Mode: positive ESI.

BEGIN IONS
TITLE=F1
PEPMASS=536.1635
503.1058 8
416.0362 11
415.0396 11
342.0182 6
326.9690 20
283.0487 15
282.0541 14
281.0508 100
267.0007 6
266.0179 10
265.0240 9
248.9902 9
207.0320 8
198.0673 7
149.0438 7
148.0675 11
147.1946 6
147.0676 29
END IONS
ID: Likely siloxane background ion. Confidence 0.95. It comes off at 1071 s. CE 15.

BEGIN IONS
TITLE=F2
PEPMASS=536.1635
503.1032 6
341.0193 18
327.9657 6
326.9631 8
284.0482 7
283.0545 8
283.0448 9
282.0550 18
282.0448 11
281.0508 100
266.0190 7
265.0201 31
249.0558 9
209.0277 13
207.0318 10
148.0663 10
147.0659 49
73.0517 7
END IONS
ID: Likely siloxane background ion. Confidence 0.95. It comes off at 1073 s. CE 15.

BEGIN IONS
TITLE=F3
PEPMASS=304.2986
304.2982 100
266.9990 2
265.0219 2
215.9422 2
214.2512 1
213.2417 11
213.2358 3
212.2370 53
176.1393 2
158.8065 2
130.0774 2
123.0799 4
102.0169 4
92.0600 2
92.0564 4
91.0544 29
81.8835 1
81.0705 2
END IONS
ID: [M]+ of C21H38N; probably Benzododecinium, CCCCCCCCCCCC[N+](C)(C)Cc1ccccc1 or a near isomer. Class: Benzene and substituted derivatives. A better scan would help confirm this. Confidence 0.88. It comes off at 1075 s. CE 15.
Peak assignments: 91.0544 C7H7+ | 212.2370 C14H30N+ (loss of C7H8) | 304.2982 C21H38N+ (precursor)
Possible structures for C21H38N [M]+ (probability): 88% Benzododecinium, CCCCCCCCCCCC[N+](C)(C)Cc1ccccc1 | 12% something else

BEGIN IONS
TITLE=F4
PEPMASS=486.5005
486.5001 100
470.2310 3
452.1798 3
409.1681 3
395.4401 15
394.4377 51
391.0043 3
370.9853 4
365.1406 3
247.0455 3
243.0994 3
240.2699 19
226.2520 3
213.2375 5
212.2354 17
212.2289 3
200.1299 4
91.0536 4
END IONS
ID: C34H64N+; most likely C34H64N as [M]+. No structure assigned. Confidence 0.74. It comes off at 1076 s. CE 15.
Peak assignments: 91.0536 C7H7+ | 212.2354 C14H30N+ | 226.2520 C15H32N+ | 240.2699 C16H34N+ | 394.4377 C27H56N+ (loss of C7H8) | 486.5001 C34H64N+ (precursor)
Possible structures for C34H64N [M]+ (probability): 9% benzyl-methyl-di(tridecyl)azanium, CCCCCCCCCCCCC[N+](C)(CCCCCCCCCCCCC)Cc1ccccc1 | 8% benzyl-dimethyl-pentacosylazanium, CCCCCCCCCCCCCCCCCCCCCCCCC[N+](C)(C)Cc1ccccc1 | 5% benzyl-tri(nonyl)azanium, CCCCCCCCC[N+](CCCCCCCCC)(CCCCCCCCC)Cc1ccccc1 | 78% something else

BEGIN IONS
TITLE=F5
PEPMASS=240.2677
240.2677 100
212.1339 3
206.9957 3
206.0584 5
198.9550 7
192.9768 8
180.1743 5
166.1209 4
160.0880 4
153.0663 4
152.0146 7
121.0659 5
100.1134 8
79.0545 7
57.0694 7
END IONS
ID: Ion formula probably C16H34N+. May be an in-source fragment. It comes off at 1076 s. CE 15.

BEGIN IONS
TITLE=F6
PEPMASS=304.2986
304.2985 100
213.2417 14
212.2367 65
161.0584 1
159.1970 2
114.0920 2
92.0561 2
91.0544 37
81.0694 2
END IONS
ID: [M]+ of C21H38N; a weak lead is Benzododecinium, CCCCCCCCCCCC[N+](C)(C)Cc1ccccc1 or something close to it. Confidence 0.64. It comes off at 1076 s. CE 15.
Peak assignments: 91.0544 C7H7+ | 212.2367 C14H30N+ (loss of C7H8) | 304.2985 C21H38N+ (precursor)
Possible structures for C21H38N [M]+ (probability): 64% Benzododecinium, CCCCCCCCCCCC[N+](C)(C)Cc1ccccc1 | 36% something else

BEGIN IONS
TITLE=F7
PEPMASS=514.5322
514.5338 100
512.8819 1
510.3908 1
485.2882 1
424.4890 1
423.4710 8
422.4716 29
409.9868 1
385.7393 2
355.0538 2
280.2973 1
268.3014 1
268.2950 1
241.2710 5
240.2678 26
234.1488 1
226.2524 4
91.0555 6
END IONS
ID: [M]+ of C36H68N; a weak lead is benzyl-methyl-di(tetradecyl)azanium, CCCCCCCCCCCCCC[N+](C)(CCCCCCCCCCCCCC)Cc1ccccc1 or something close to it. Class: Benzene and substituted derivatives. Confidence 0.51. It comes off at 1076 s. CE 15.
Peak assignments: 91.0555 C7H7+ | 226.2524 C15H32N+ | 240.2678 C16H34N+ | 422.4716 C29H60N+ (loss of C7H8) | 424.4890 C29H62N+ (loss of C7H6) | 514.5338 C36H68N+ (precursor)
Possible structures for C36H68N [M]+ (probability): 37% benzyl-methyl-di(tetradecyl)azanium, CCCCCCCCCCCCCC[N+](C)(CCCCCCCCCCCCCC)Cc1ccccc1 | 5% CCCCCCCCCCCCCCC[N+](C)(CCCCCCCCCCCCC)Cc1ccccc1 (in silico) | 58% something else

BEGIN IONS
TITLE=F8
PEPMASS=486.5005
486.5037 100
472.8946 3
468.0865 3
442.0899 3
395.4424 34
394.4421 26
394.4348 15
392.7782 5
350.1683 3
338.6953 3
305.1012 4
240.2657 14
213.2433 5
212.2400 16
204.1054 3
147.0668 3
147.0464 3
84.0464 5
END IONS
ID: Ion formula probably C34H64N+. A better scan would help confirm this. Confidence 0.72. It comes off at 1076 s. CE 15.
Peak assignments: 240.2657 C16H34N+ | 394.4348 C27H56N+ (loss of C7H8) | 394.4421 C27H56N+ (loss of C7H8) | 486.5037 C34H64N+ (precursor)
Possible structures for C34H64N [M]+ (probability): 5% benzyl-methyl-di(tridecyl)azanium, CCCCCCCCCCCCC[N+](C)(CCCCCCCCCCCCC)Cc1ccccc1 | 5% benzyl-dimethyl-pentacosylazanium, CCCCCCCCCCCCCCCCCCCCCCCCC[N+](C)(C)Cc1ccccc1 | 3% benzyl-tri(nonyl)azanium, CCCCCCCCC[N+](CCCCCCCCC)(CCCCCCCCC)Cc1ccccc1 | 87% something else

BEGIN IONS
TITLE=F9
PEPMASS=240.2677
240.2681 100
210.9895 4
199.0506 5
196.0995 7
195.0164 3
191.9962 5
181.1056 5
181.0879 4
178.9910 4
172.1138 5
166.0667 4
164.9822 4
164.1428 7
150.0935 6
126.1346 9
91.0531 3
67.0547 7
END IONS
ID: Ion formula probably C16H34N+. May be an in-source fragment. It comes off at 1077 s. CE 15.

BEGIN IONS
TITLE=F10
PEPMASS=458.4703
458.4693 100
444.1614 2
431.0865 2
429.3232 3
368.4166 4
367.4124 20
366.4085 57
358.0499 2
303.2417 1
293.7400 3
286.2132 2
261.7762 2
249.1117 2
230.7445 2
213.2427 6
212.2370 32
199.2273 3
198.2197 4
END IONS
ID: [M]+ of C32H60N; probably benzyl-didodecyl-methylazanium, CCCCCCCCCCCC[N+](C)(CCCCCCCCCCCC)Cc1ccccc1 or a near isomer. Class: Benzene and substituted derivatives. Confidence 0.73. It comes off at 1079 s. CE 15.
Peak assignments: 198.2197 C13H28N+ | 212.2370 C14H30N+ | 366.4085 C25H52N+ (loss of C7H8) | 458.4693 C32H60N+ (precursor)
Possible structures for C32H60N [M]+ (probability): 73% benzyl-didodecyl-methylazanium, CCCCCCCCCCCC[N+](C)(CCCCCCCCCCCC)Cc1ccccc1 | 27% something else

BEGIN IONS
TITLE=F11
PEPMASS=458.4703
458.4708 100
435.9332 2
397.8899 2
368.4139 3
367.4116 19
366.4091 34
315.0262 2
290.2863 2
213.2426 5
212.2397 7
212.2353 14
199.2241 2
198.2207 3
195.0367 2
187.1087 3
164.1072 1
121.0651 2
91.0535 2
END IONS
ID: C32H60N+; most likely C32H60N as [M]+. No structure assigned. Class: Benzene and substituted derivatives. Confidence 0.74. It comes off at 1080 s. CE 15.
Peak assignments: 91.0535 C7H7+ | 198.2207 C13H28N+ | 212.2353 C14H30N+ | 290.2863 C20H36N+ | 366.4091 C25H52N+ (loss of C7H8) | 458.4708 C32H60N+ (precursor)
Possible structures for C32H60N [M]+ (probability): 38% benzyl-didodecyl-methylazanium, CCCCCCCCCCCC[N+](C)(CCCCCCCCCCCC)Cc1ccccc1 | 20% benzyl-dimethyl-tricosylazanium, CCCCCCCCCCCCCCCCCCCCCCC[N+](C)(C)Cc1ccccc1 | 42% something else

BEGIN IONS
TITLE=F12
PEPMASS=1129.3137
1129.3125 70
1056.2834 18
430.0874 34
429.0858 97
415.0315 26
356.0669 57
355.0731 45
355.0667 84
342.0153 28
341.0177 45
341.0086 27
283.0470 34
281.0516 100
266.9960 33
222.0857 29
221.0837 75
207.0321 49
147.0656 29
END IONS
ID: No confident formula. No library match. It comes off at 1080 s. CE 15.

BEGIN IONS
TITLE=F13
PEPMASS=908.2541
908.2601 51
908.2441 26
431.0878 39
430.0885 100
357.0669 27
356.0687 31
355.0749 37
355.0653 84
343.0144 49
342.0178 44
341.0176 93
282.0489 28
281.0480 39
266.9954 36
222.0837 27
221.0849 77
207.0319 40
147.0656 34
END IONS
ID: Likely siloxane background ion. Confidence 0.95. It comes off at 1082 s. CE 15.

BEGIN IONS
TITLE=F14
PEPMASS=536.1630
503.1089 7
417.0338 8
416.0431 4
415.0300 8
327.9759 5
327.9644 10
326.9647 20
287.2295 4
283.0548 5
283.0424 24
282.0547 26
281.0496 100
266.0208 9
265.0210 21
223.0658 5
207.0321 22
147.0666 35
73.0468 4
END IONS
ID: Likely siloxane background ion. Confidence 0.95. It comes off at 1082 s. CE 15.

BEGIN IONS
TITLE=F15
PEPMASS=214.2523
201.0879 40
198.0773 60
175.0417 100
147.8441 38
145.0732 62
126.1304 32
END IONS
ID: Ion formula probably C14H32N+. Some main peaks are unassigned, so the spectrum may be mixed. It comes off at 1082 s. CE 15.

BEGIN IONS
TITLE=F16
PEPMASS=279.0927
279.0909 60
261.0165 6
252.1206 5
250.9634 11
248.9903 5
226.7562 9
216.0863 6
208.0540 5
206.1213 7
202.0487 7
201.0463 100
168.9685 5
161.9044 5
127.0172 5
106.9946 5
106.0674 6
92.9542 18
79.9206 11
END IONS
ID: [M+H]+ of C18H15OP; best candidate, uncertain: Triphenylphosphine oxide, O=P(c1ccccc1)(c1ccccc1)c1ccccc1. Class: Benzene and substituted derivatives. Confidence 0.62. It comes off at 1083 s. CE 15.
Peak assignments: 201.0463 C12H10OP+ (loss of C6H6) | 279.0909 C18H16OP+ (precursor)
Possible structures for C18H15OP [M+H]+ (probability): 62% Triphenylphosphine oxide, O=P(c1ccccc1)(c1ccccc1)c1ccccc1 | 38% something else

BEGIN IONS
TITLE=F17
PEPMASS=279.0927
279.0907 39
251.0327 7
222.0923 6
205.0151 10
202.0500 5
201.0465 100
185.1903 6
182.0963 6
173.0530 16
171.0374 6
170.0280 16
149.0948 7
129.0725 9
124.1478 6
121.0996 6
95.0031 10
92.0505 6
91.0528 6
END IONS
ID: [M+H]+ of C18H15OP; best candidate, uncertain: Triphenylphosphine oxide, O=P(c1ccccc1)(c1ccccc1)c1ccccc1. Class: Benzene and substituted derivatives. Confidence 0.62. It comes off at 1083 s. CE 15.
Peak assignments: 201.0465 C12H10OP+ (loss of C6H6) | 279.0907 C18H16OP+ (precursor)
Possible structures for C18H15OP [M+H]+ (probability): 62% Triphenylphosphine oxide, O=P(c1ccccc1)(c1ccccc1)c1ccccc1 | 38% something else

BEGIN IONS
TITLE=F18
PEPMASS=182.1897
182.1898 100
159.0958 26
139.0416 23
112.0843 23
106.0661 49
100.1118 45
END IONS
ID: Ion formula probably C12H24N+. It comes off at 1086 s. CE 15.

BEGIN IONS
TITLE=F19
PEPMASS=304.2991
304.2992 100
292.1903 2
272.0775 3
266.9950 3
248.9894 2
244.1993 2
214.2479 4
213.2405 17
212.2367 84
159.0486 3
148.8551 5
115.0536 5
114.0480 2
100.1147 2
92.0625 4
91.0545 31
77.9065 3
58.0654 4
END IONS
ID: [M]+ of C21H38N; probably Benzododecinium, CCCCCCCCCCCC[N+](C)(C)Cc1ccccc1 or a near isomer. A better scan would help confirm this. Confidence 0.88. It comes off at 1087 s. CE 15.
Peak assignments: 58.0654 C3H8N+ | 91.0545 C7H7+ | 212.2367 C14H30N+ (loss of C7H8) | 304.2992 C21H38N+ (precursor)
Possible structures for C21H38N [M]+ (probability): 88% Benzododecinium, CCCCCCCCCCCC[N+](C)(C)Cc1ccccc1 | 12% something else

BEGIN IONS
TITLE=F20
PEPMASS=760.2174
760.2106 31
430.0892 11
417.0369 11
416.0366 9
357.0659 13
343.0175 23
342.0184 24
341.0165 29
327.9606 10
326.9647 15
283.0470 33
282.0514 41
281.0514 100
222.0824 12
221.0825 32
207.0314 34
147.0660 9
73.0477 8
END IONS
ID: Likely siloxane background ion. Confidence 0.95. It comes off at 1087 s. CE 15.

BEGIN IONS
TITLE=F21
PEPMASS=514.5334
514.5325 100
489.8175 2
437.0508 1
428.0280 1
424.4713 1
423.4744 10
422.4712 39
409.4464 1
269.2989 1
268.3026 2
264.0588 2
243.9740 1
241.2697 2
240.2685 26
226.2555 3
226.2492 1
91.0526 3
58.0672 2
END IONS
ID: Ranked ion formulas (unconfirmed): C36H68N+ (45% of fragment height). Assuming C36H68N+: main product ions: 422.4712 C29H60N+, 240.2685 C16H34N+, 91.0526 C7H7+. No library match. It comes off at 1087 s. CE 15.

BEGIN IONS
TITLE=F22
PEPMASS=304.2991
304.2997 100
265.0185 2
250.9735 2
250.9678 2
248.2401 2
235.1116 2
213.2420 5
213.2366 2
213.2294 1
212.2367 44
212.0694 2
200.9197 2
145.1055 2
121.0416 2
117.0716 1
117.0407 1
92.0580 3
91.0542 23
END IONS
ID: [M]+ of C21H38N; probably Benzododecinium, CCCCCCCCCCCC[N+](C)(C)Cc1ccccc1 or a near isomer. Class: Benzene and substituted derivatives. A better scan would help confirm this. Confidence 0.88. It comes off at 1087 s. CE 15.
Peak assignments: 91.0542 C7H7+ | 212.2367 C14H30N+ (loss of C7H8) | 304.2997 C21H38N+ (precursor)
Possible structures for C21H38N [M]+ (probability): 88% Benzododecinium, CCCCCCCCCCCC[N+](C)(C)Cc1ccccc1 | 12% something else

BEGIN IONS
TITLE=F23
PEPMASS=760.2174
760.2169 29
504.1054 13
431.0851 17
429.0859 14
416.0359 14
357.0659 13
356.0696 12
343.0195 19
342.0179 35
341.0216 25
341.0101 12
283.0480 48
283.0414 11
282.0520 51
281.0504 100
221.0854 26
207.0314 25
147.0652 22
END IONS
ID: Likely siloxane background ion. A better scan would help confirm this. Confidence 0.93. It comes off at 1088 s. CE 15.

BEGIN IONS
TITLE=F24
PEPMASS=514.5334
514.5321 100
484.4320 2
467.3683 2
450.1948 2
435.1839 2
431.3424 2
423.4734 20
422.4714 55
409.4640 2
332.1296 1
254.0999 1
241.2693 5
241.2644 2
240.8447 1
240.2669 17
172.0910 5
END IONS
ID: [M]+ of C36H68N; a weak lead is benzyl-methyl-di(tetradecyl)azanium, CCCCCCCCCCCCCC[N+](C)(CCCCCCCCCCCCCC)Cc1ccccc1 or something close to it. Confidence 0.51. It comes off at 1088 s. CE 15.
Peak assignments: 240.2669 C16H34N+ | 422.4714 C29H60N+ (loss of C7H8) | 514.5321 C36H68N+ (precursor)
Possible structures for C36H68N [M]+ (probability): 37% benzyl-methyl-di(tetradecyl)azanium, CCCCCCCCCCCCCC[N+](C)(CCCCCCCCCCCCCC)Cc1ccccc1 | 5% CCCCCCCCCCCCCCC[N+](C)(CCCCCCCCCCCCC)Cc1ccccc1 (in silico) | 58% something else

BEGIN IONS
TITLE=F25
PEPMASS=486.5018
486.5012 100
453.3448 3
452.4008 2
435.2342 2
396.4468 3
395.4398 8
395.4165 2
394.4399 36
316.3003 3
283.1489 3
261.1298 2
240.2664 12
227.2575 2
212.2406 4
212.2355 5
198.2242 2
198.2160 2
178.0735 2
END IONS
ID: C34H64N+; most likely C34H64N as [M]+. No structure assigned. Confidence 0.74. It comes off at 1088 s. CE 15.
Peak assignments: 212.2355 C14H30N+ | 240.2664 C16H34N+ | 316.3003 C22H38N+ | 394.4399 C27H56N+ (loss of C7H8) | 486.5012 C34H64N+ (precursor)
Possible structures for C34H64N [M]+ (probability): 18% benzyl-dimethyl-pentacosylazanium, CCCCCCCCCCCCCCCCCCCCCCCCC[N+](C)(C)Cc1ccccc1 | 6% benzyl-tri(nonyl)azanium, CCCCCCCCC[N+](CCCCCCCCC)(CCCCCCCCC)Cc1ccccc1 | 4% benzyl-methyl-di(tridecyl)azanium, CCCCCCCCCCCCC[N+](C)(CCCCCCCCCCCCC)Cc1ccccc1 | 72% something else

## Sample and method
MS platform: Waters SYNAPT G2-S
